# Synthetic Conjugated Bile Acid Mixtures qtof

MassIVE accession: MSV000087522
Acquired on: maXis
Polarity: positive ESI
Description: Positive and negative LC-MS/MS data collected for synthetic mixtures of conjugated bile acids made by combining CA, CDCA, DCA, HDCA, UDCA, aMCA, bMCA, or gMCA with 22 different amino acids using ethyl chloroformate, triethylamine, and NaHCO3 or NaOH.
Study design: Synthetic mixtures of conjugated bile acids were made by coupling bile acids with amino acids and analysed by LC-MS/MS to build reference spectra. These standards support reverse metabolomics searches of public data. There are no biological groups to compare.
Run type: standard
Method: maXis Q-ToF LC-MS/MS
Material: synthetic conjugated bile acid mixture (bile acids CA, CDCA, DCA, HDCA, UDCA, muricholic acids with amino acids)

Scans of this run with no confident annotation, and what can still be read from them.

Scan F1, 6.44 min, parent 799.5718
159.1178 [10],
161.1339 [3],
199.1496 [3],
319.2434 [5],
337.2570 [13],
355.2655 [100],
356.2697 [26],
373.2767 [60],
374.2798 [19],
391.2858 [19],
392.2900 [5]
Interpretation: Ion formula probably C48H79O9+. A better scan would help confirm this.
Structure candidates for C48H78O9 [M+H]+, most likely first: CC(CCC(=O)OC1CCC2(C)C(C1)CC(O)C1C2CC(O)C2(C)C(C(C)CCC(=O)O)CCC12)C1CCC2C3C(O)CC4CC(O)CCC4(C)C3CC(O)C12C: 0.21; CC(CCC(=O)OC(=O)CCC(C)C1CCC2C3C(O)CC4CC(O)CCC4(C)C3CC(O)C12C)C1CCC2C3C(O)CC4CC(O)CCC4(C)C3CC(O)C12C: 0.18; not listed: 0.61

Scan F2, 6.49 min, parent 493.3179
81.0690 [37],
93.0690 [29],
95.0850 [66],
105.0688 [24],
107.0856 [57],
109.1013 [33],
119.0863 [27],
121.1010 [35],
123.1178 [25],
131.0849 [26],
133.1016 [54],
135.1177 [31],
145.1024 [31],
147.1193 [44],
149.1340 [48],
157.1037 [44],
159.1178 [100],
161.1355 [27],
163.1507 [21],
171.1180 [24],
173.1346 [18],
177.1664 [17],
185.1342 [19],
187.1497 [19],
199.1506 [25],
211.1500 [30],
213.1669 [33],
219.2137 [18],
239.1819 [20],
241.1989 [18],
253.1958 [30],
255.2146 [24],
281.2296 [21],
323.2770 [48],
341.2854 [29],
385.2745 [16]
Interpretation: Candidate ion formulas, none certain: C28H45O7+, score 0.56; C25H49O7S+, score 0.27. By mass alone: 163.1507 C12H19+, 149.1340 C11H17+.

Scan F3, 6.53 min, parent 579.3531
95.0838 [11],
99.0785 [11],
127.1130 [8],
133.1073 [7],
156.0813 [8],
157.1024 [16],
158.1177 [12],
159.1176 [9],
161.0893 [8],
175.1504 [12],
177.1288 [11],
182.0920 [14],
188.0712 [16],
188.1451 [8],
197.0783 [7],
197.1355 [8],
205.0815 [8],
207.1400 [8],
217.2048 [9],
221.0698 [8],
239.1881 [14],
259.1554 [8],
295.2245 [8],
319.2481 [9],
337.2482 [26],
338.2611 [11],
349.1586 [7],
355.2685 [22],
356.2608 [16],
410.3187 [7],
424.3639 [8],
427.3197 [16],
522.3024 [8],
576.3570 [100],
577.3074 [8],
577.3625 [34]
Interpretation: No confident match or formula.

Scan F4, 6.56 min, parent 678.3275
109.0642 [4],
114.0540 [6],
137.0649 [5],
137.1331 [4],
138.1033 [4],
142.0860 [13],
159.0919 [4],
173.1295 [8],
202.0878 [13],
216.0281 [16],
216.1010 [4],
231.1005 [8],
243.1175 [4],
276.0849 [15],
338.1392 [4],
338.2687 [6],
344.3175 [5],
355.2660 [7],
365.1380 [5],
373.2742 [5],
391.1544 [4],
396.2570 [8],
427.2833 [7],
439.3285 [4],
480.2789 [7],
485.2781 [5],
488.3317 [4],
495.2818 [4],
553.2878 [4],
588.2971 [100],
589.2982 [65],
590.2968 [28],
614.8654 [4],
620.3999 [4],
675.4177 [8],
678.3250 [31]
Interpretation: Candidate ion formulas, none certain: C38H48NO10+, score 0.15.

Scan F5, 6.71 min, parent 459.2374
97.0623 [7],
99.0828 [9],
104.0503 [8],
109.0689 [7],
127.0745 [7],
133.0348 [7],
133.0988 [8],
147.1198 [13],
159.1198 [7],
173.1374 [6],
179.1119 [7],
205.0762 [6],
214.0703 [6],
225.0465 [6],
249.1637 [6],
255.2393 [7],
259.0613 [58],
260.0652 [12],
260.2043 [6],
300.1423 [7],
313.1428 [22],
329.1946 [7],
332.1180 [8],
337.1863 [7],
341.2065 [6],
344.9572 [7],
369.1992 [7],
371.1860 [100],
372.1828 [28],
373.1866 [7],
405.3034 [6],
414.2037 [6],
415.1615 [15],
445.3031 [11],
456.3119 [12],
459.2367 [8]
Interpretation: Ion formula probably C24H36NaO7+. A better scan would help confirm this.

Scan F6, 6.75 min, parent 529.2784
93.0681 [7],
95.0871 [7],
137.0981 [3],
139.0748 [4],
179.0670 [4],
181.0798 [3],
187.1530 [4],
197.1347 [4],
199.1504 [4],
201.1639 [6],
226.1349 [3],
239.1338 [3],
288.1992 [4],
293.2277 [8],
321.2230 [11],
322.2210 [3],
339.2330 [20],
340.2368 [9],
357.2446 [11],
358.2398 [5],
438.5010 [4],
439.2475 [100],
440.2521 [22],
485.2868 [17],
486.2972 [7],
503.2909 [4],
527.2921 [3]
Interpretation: Neutral losses: CO2 to 485.2868. By mass alone: 95.0871 C7H11+.

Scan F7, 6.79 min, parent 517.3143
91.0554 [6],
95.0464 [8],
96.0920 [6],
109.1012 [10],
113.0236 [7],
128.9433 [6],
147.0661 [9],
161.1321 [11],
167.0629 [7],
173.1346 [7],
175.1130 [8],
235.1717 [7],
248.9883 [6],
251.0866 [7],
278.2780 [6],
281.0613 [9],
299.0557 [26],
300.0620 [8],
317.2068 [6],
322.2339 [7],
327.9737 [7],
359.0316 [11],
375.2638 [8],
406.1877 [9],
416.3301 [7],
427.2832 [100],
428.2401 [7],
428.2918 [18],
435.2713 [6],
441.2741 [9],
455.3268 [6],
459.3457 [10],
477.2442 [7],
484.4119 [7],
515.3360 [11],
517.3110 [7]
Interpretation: Ion formula probably C28H46NaO7+.
Structure candidates for C28H46O7 [M+Na]+, most likely first: CCOC(=O)OC1CCC2(C)C(C1)CC(O)C1C2CC(O)C2(C)C(C(C)CCC(=O)OC)CCC12: 0.40; not listed: 0.60

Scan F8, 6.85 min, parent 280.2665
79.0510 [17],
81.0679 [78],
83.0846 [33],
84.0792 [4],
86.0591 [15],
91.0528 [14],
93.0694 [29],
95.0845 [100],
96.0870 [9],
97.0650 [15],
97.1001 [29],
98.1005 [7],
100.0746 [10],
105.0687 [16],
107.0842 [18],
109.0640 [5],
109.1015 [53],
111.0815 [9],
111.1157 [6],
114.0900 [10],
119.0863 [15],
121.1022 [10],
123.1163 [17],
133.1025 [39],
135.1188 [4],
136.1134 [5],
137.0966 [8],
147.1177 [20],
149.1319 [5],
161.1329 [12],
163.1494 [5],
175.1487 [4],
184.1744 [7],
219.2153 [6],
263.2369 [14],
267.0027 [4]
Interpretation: A weak lead: FA 18:2 amide, C18H33NO, [M+H]+.

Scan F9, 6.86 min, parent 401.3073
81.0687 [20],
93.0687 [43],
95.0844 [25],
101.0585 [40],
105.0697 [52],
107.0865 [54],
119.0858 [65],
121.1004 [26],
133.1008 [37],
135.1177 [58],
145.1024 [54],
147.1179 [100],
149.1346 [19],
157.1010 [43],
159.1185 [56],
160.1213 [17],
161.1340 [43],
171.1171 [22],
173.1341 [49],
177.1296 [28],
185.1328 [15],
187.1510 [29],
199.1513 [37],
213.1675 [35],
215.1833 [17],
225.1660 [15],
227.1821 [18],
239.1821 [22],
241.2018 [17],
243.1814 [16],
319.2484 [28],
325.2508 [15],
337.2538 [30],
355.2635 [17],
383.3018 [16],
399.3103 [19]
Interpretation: Tentatively CCOC(=O)CCC(C)C1CCC2C3C(O)C(O)C4CC(O)CCC4(C)C3CCC12C (C26H44O5, [M+H-2H2O]+). Class: Steroids and steroid derivatives.
Structure candidates, most likely first: CCOC(=O)CCC(C)C1CCC2C3C(O)C(O)C4CC(O)CCC4(C)C3CCC12C as [M+H-2H2O]+: 0.53; CCOC(=O)CCC(C)C1CCC2C3C=CC4=CC(O)CCC4(C)C3CCC12C as [M+H]+: 0.04; not listed: 0.43

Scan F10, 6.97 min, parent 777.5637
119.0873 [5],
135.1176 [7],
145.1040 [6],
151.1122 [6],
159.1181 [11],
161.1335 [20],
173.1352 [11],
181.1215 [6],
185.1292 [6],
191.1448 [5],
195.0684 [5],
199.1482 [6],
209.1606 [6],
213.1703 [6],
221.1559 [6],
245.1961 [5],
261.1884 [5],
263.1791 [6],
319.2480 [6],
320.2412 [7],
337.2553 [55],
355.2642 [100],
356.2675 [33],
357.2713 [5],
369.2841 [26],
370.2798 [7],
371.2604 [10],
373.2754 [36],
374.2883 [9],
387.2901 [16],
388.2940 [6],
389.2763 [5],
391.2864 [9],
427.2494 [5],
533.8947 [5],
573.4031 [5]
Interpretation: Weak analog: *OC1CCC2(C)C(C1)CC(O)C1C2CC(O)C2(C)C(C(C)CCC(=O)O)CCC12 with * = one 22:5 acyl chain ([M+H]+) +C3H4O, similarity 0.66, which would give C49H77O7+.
